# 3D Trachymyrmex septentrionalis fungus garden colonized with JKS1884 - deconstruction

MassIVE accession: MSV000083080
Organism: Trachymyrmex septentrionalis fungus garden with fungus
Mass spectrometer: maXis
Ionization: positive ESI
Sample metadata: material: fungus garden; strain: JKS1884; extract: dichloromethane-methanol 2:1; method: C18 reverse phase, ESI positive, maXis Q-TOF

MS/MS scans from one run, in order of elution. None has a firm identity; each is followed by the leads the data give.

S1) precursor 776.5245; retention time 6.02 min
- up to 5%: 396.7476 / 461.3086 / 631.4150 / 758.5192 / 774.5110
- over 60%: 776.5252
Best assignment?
Precursor loses H2O to 758.5192. [M+Na]+ of C38H71N7O8; a weak lead is Hypocrin NPDG C, CCCCCCCC(=O)NC(C)(C)C(=O)NCC(=O)NC(CC(C)C)C(=O)NC(C)(C)C(=O)NCC(=O)NC(C(=O)NC(CO)CC(C)C)C(C)CC or something close to it. Likely class: Polypeptides. This ion alone may not settle the call.

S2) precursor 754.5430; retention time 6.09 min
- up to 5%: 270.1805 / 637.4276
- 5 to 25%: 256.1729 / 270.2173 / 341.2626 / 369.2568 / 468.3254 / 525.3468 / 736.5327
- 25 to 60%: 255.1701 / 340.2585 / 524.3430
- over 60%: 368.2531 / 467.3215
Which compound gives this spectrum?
[M+H]+ of C38H71N7O8; a weak lead is Hypocrin NPDG C, CCCCCCCC(=O)NC(C)(C)C(=O)NCC(=O)NC(CC(C)C)C(=O)NC(C)(C)C(=O)NCC(=O)NC(C(=O)NC(CO)CC(C)C)C(C)CC or something close to it. Likely class: Polypeptides.

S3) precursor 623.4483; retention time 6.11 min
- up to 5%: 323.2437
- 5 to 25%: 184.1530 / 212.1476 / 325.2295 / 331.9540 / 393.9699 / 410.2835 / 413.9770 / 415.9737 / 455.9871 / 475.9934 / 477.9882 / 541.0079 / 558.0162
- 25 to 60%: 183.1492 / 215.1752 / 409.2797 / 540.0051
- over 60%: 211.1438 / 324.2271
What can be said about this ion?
[M+H]+ of C32H58N6O6; a weak lead is CCC(C)C(NC(=O)C1CCCN1)C(=O)NC(CC(C)C)C(=O)NC(C)(C)C(=O)N1CCCC1C(=O)NC(CO)CC(C)C or something close to it.
Candidates for C32H58N6O6 [M+H]+, with the chance of each: CCC(C)C(NC(=O)C1CCCN1)C(=O)NC(CC(C)C)C(=O)NC(C)(C)C(=O)N1CCCC1C(=O)NC(CO)CC(C)C: 20%; something else: 80%

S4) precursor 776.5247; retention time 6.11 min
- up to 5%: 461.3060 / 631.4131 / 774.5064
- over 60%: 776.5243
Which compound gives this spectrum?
[M+Na]+ of C38H71N7O8; a weak lead is Hypocrin NPDG C, CCCCCCCC(=O)NC(C)(C)C(=O)NCC(=O)NC(CC(C)C)C(=O)NC(C)(C)C(=O)NCC(=O)NC(C(=O)NC(CO)CC(C)C)C(C)CC or something close to it. Likely class: Polypeptides. This ion alone may not settle the call.

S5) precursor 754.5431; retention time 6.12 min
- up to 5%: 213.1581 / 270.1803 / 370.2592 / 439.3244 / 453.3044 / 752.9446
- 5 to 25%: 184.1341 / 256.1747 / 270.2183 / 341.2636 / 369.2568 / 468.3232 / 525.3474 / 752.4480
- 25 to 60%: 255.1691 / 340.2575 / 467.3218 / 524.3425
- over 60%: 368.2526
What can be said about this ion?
[M+H]+ of C38H71N7O8; a weak lead is Hypocrin NPDG C, CCCCCCCC(=O)NC(C)(C)C(=O)NCC(=O)NC(CC(C)C)C(=O)NC(C)(C)C(=O)NCC(=O)NC(C(=O)NC(CO)CC(C)C)C(C)CC or something close to it. Likely class: Polypeptides.

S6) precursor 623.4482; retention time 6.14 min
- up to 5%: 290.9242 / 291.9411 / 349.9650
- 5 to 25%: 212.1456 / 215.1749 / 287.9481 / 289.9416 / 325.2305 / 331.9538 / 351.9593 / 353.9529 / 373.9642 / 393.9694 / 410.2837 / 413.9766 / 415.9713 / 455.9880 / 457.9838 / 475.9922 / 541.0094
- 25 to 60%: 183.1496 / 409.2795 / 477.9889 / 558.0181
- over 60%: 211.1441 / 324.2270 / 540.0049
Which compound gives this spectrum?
Ion formula probably C32H59N6O6+.

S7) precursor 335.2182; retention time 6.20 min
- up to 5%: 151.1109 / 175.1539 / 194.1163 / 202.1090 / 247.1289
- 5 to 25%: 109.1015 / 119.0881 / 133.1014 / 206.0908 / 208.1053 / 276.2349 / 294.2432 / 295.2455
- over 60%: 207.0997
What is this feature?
Ion formula probably C18H32NaO4+.

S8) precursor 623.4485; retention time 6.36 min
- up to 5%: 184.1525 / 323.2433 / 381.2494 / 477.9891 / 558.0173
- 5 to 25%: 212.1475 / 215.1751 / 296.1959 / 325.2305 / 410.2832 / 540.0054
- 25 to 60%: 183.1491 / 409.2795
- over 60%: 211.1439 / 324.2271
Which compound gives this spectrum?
Likely formula C32H58N6O6 ([M+H]+, ion C32H59N6O6+).
Candidates for C32H58N6O6 [M+H]+, with the chance of each: CCC(C)C(NC(=O)C1CCCN1)C(=O)NC(CC(C)C)C(=O)NC(C)(C)C(=O)N1CCCC1C(=O)NC(CO)CC(C)C: 20%; something else: 80%

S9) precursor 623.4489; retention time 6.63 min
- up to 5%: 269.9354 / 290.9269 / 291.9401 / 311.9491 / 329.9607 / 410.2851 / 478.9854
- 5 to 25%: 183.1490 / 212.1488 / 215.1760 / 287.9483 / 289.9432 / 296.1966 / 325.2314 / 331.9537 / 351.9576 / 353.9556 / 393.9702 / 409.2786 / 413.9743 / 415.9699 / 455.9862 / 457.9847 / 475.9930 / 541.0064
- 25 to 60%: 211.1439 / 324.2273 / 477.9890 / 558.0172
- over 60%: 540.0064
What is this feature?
Ion formula probably C32H59N6O6+.

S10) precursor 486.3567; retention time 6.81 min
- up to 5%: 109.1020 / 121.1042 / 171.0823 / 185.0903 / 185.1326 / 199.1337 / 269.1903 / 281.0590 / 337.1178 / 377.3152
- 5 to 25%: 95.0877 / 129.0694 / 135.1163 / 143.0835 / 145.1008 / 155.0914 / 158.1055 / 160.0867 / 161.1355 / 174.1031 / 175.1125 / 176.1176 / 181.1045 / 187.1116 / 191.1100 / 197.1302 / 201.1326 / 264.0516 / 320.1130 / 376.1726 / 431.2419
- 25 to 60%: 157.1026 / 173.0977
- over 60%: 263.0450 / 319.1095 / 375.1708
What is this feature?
Small ions: 160.0867 C9H10N3+, 145.1008 C11H13+, 135.1163 C10H15+, 129.0694 C10H9+. Formula: undetermined. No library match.

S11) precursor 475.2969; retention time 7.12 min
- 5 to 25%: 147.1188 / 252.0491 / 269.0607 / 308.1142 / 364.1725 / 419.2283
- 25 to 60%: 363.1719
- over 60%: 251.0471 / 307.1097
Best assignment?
Tentatively bis(2,4-ditert-butylphenyl) hydrogen phosphate, CC(C)(C)c1ccc(OP(=O)(O)Oc2ccc(C(C)(C)C)cc2C(C)(C)C)c(C(C)(C)C)c1 (C28H43O4P, [M+H]+). Likely class: Organic phosphoric acids and derivatives.
Candidates for C28H43O4P [M+H]+, with the chance of each: bis(2,4-ditert-butylphenyl) hydrogen phosphate, CC(C)(C)c1ccc(OP(=O)(O)Oc2ccc(C(C)(C)C)cc2C(C)(C)C)c(C(C)(C)C)c1: 68%; something else: 32%

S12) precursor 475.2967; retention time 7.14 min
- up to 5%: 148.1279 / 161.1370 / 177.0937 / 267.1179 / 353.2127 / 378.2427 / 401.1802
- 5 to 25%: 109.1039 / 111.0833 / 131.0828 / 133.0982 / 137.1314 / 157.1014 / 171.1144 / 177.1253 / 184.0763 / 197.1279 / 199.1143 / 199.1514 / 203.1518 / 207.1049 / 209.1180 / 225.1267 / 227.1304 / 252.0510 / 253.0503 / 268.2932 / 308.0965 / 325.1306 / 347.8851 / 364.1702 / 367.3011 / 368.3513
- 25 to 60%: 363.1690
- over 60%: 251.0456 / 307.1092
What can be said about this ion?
Composition C28H44O4P+; not identified further. This scan alone may not settle the call.

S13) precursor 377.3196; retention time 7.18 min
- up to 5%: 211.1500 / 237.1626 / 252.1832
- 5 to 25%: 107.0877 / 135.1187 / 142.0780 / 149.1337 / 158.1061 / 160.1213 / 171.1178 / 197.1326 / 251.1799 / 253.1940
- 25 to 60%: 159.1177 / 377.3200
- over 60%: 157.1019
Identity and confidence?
Ion formula probably C28H41+.

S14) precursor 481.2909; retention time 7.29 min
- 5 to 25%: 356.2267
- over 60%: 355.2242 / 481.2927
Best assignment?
Likely formula C28H42O5 ([M+Na]+, ion C28H42NaO5+).
Candidates for C28H42O5 [M+Na]+, with the chance of each: Chaxine B, CC(C)C(C)C=CC(C)C1CCC2C(=CC(=O)OC3(C)CCC(O)CC3=O)C(=O)CCC21C: 30%; CC(C)C(C)C=CC(C)C1CCC2C(=CC(=O)OC3CCC(C)(O)C(=O)C3)C(=O)CCC21C: 3%; something else: 67%

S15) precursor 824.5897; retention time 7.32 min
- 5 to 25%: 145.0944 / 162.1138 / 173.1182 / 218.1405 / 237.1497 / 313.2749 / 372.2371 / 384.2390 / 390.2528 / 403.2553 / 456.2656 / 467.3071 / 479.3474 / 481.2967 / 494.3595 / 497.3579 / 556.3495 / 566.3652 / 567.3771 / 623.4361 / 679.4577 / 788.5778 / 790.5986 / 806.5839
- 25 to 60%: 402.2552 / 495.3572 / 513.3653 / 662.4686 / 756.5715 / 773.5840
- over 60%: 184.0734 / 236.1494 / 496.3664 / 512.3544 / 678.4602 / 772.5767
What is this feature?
Precursor loses H2O to 806.5839. Small ions: 173.1182 C9H17O3+. Formula: undetermined. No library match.

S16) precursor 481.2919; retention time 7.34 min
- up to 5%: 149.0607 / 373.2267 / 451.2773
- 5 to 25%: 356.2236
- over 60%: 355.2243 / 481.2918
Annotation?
Likely formula C28H42O5 ([M+Na]+, ion C28H42NaO5+).
Candidates for C28H42O5 [M+Na]+, with the chance of each: Chaxine B, CC(C)C(C)C=CC(C)C1CCC2C(=CC(=O)OC3(C)CCC(O)CC3=O)C(=O)CCC21C: 30%; CC(C)C(C)C=CC(C)C1CCC2C(=CC(=O)OC3CCC(C)(O)C(=O)C3)C(=O)CCC21C: 3%; something else: 67%
